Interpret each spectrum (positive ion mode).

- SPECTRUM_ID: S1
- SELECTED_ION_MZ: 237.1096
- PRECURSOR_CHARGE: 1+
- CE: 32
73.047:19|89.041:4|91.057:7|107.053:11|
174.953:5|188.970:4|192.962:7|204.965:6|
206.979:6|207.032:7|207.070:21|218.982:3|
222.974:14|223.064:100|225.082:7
Likely siloxane background ion. (p = 0.95) The spectrum may be mixed. Observed at 427 s.

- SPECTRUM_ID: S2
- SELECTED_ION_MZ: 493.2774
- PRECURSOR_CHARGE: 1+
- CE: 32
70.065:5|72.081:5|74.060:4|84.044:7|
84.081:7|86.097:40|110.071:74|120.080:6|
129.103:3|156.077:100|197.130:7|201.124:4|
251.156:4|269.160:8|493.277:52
Main product ions: 156.077 C6H10N3O2+, 110.071 C5H8N3+, 86.097 C5H12N+. Best ion formula, uncertain: C23H37N6O6+. (p = 0.54). Observed at 436 s.

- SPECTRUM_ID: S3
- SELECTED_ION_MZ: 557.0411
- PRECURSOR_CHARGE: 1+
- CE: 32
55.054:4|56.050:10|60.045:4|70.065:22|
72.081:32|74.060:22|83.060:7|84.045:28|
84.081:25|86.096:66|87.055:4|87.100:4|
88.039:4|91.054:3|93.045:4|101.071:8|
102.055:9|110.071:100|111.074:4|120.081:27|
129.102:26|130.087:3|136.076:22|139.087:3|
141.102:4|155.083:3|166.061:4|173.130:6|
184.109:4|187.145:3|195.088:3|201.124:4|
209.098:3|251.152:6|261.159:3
By mass alone: 120.081 C8H10N+, 110.071 C5H8N3+, 86.096 C5H12N+, 84.045 C4H6NO+, 72.081 C4H10N+. Often a marker: 120.081 (phenylalanine immonium), 110.071 (histidine immonium), 86.096 (leucine or isoleucine immonium); isomers are possible. The spectrum may be mixed. Observed at 436 s.

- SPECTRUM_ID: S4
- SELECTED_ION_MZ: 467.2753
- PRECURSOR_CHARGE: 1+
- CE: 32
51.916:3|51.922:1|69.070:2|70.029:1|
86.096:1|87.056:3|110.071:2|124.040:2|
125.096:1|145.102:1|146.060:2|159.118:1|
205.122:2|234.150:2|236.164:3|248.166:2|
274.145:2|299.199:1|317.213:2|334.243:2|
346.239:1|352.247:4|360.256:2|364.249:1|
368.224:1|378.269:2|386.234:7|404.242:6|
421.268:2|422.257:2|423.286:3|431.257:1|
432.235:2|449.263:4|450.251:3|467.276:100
Best ion formula, uncertain: C24H39N2O7+. (p = 0.81). Observed at 431 s.

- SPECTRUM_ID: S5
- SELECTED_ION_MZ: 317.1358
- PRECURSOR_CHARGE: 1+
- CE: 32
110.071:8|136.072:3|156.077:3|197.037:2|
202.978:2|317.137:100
The ion is C16H22NaO5+. This ion alone may not settle the call. Observed at 427 s.

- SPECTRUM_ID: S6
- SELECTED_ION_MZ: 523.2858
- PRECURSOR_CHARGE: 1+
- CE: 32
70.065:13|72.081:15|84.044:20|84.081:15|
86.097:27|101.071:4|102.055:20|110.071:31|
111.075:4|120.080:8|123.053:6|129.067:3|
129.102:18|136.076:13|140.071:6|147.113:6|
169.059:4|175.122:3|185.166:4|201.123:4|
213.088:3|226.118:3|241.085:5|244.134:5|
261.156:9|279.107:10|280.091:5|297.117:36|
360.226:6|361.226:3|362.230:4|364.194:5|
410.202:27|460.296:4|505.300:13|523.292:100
By mass alone: 110.071 C5H8N3+, 102.055 C4H8NO2+, 86.097 C5H12N+, 84.081 C5H10N+, 84.044 C4H6NO+. Often a marker: 110.071 (histidine immonium), 86.097 (leucine or isoleucine immonium), 84.081 (lysine or pipecolate immonium); isomers are possible. Observed at 435 s.

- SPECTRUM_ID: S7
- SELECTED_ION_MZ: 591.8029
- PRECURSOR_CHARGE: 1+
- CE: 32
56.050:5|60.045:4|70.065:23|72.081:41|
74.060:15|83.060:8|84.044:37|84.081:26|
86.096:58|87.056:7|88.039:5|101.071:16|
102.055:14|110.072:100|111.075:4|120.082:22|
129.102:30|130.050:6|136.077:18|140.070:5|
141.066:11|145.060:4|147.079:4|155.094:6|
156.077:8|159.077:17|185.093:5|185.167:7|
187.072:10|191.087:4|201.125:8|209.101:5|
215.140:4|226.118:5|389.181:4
By mass alone: 129.102 C6H13N2O+, 110.072 C5H8N3+, 86.096 C5H12N+, 84.044 C4H6NO+, 72.081 C4H10N+. Often a marker: 110.072 (histidine immonium), 86.096 (leucine or isoleucine immonium), 84.044 (glutamate or glutamine fragment); isomers are possible. Observed at 434 s.

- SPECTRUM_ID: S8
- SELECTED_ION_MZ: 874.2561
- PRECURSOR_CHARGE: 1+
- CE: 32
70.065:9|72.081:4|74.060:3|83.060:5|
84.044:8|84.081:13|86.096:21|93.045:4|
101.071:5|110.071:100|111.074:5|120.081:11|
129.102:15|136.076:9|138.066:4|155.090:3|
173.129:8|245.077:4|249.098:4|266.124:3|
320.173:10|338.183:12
By mass alone: 129.102 C6H13N2O+, 120.081 C8H10N+, 110.071 C5H8N3+, 86.096 C5H12N+, 84.081 C5H10N+. Often a marker: 110.071 (histidine immonium), 86.096 (leucine or isoleucine immonium); isomers are possible. The spectrum may be mixed. Observed at 433 s.

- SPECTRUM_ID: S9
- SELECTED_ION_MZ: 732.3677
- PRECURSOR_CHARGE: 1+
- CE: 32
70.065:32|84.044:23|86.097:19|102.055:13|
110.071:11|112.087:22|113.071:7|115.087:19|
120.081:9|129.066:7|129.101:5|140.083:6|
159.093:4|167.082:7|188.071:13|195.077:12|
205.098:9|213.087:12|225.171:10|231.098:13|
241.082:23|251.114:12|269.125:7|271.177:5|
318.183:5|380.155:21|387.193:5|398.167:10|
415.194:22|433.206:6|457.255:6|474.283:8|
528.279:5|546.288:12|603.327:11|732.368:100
Neutral losses: C5H7NO3 to 603.327. By mass alone: 115.087 C5H11N2O+, 112.087 C5H10N3+, 86.097 C5H12N+, 84.044 C4H6NO+, 70.065 C4H8N+. Often a marker: 86.097 (leucine or isoleucine immonium), 84.044 (glutamate or glutamine fragment), 70.065 (proline immonium); isomers are possible. Observed at 428 s.

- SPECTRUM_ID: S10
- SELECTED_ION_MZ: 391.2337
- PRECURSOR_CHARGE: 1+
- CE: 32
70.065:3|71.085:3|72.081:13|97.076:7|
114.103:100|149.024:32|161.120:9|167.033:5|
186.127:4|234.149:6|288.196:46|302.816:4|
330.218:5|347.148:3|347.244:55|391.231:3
Tentative formulas, best first: C20H31N4O4+ (score 0.67, explains 88%). Top candidate: [M+H]+ of C20H30N4O4. Neutral losses: CO2 to 347.244. By mass alone: 114.103 C5H12N3+, 97.076 C5H9N2+, 72.081 C4H10N+. Observed at 427 s.

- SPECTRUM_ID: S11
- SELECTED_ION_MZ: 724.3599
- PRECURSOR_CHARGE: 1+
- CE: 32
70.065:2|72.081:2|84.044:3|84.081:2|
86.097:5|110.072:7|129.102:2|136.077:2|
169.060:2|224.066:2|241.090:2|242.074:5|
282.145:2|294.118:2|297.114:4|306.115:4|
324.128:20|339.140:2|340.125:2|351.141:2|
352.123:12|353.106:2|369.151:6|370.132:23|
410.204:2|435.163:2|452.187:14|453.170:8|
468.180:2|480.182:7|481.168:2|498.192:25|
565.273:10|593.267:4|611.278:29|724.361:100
Likely formula C29H51N9O11 ([M+Na]+, ion C29H51N9NaO11+). This ion alone may not settle the call. (p = 0.88). Observed at 430 s.

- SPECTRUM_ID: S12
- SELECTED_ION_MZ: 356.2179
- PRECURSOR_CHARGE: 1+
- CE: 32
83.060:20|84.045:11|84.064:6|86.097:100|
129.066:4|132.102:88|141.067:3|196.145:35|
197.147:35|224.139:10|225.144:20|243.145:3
Best ion formula, uncertain: C17H30N3O5+. (p = 0.51). Observed at 432 s.

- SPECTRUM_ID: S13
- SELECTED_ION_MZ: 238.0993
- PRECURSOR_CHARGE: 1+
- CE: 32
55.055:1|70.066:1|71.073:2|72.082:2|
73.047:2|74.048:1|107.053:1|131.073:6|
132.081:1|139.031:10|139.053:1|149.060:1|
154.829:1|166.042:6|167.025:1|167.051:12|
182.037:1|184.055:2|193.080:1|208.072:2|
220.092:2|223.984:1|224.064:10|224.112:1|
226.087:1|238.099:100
The ion is C13H17ClNO+. Observed at 436 s.

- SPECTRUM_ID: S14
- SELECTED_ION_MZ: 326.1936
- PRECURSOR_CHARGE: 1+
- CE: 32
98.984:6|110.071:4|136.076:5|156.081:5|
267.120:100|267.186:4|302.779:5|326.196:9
Tentatively the lipid CAR 8:0;O (C15H29NO5, [M+Na]+). (p = 0.52). Observed at 436 s.

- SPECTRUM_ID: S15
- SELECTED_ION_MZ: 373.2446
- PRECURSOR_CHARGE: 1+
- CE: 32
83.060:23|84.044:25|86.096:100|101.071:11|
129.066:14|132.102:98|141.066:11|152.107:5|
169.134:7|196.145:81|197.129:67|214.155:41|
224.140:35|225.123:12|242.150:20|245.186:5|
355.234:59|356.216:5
[M+H]+ of C17H32N4O5; a weak lead is Gln-Leu-Ile, CCC(C)C(NC(=O)C(CC(C)C)NC(=O)C(N)CCC(N)=O)C(=O)O or something close to it. Likely class: Carboxylic acids and derivatives. (p = 0.52) The spectrum may be mixed. Observed at 430 s.
Chance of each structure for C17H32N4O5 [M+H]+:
Gln-Ile-Leu, CCC(C)C(NC(=O)C(N)CCC(N)=O)C(=O)NC(CC(C)C)C(=O)O (0.13)
Gln-Leu-Leu, CC(C)CC(NC(=O)C(CC(C)C)NC(=O)C(N)CCC(N)=O)C(=O)O (0.12)
Gln-Leu-Ile, CCC(C)C(NC(=O)C(CC(C)C)NC(=O)C(N)CCC(N)=O)C(=O)O (0.08)
Gln-Ile-Ile, CCC(C)C(NC(=O)C(NC(=O)C(N)CCC(N)=O)C(C)CC)C(=O)O (0.06)
something else (0.61)

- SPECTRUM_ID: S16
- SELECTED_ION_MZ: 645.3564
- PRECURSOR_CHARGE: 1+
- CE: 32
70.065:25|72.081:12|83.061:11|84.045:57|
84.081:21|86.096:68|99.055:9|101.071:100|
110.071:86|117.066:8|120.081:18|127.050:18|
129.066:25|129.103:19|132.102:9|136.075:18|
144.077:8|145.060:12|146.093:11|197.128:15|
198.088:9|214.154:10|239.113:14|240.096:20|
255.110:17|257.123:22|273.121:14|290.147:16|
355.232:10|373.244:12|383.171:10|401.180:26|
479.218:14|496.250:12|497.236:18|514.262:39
By mass alone: 129.066 C5H9N2O2+, 110.071 C5H8N3+, 101.071 C4H9N2O+, 86.096 C5H12N+, 84.045 C4H6NO+. Often a marker: 110.071 (histidine immonium), 86.096 (leucine or isoleucine immonium), 84.045 (glutamate or glutamine fragment); isomers are possible. The spectrum may be mixed. Observed at 432 s.

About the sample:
Mass spectrometer: Thermo Q Exactive HF-X Orbitrap
This injection: run type: pooled QC; material: Seminal plasma; chromatography: Reversed phase; Acquity UPLC HSS T3 C18 (100 x 2.1mm, 1.8um)
Project: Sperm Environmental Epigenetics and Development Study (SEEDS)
